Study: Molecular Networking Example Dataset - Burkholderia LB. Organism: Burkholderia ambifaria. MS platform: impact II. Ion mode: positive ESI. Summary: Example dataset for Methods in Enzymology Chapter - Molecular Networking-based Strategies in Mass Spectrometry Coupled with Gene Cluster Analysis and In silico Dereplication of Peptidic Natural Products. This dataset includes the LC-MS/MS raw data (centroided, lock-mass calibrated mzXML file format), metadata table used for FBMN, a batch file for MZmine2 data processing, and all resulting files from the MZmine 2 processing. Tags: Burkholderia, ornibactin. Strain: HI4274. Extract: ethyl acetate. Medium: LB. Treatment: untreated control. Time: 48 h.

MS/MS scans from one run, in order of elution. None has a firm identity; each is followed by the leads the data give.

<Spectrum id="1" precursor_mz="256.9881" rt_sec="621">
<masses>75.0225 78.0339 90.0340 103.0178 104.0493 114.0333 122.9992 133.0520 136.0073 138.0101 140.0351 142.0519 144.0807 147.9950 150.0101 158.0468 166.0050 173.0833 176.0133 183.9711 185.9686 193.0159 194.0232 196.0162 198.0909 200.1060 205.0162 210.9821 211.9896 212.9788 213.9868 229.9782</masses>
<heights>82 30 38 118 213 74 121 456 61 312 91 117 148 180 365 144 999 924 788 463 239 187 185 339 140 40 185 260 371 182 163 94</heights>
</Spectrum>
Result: Mass differences fit CH2O2 to 210.9821. Tentative composition C10H7Cl2N2O2+. A better scan would help confirm this.

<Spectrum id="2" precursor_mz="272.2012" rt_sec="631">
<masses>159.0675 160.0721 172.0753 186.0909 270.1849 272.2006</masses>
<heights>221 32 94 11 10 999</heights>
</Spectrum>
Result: Assigned ions: 186.0909 C12H12NO+, 172.0753 C11H10NO+. [M+H]+ of C18H25NO; best candidate, uncertain: 2-Nonylquinolin-4(1h)-One, CCCCCCCCCc1cc(=O)c2ccccc2[nH]1. Class: Quinolines and derivatives.
Chance of each structure for C18H25NO [M+H]+: 63% 2-Nonylquinolin-4(1h)-One, CCCCCCCCCc1cc(=O)c2ccccc2[nH]1; 4% 3-methyl-2-octyl-1H-quinolin-4-one, CCCCCCCCc1[nH]c2ccccc2c(=O)c1C; 33% something else

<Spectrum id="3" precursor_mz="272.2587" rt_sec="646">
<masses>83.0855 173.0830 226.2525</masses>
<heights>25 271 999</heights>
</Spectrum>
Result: Mass differences fit CH2O2 to 226.2525. Likely formula C16H33NO2 ([M+H]+, ion C16H34NO2+). Class: Carboxylic acids and derivatives.
Chance of each structure for C16H33NO2 [M+H]+: 8% 2-aminohexadecanoic acid, CCCCCCCCCCCCCCC(N)C(=O)O; 4% 2-(decylamino)-3-methylpentanoic acid, CCCCCCCCCCNC(C(=O)O)C(C)CC; 4% 2-(dimethylamino)tetradecanoic acid, CCCCCCCCCCCCC(C(=O)O)N(C)C; 84% something else
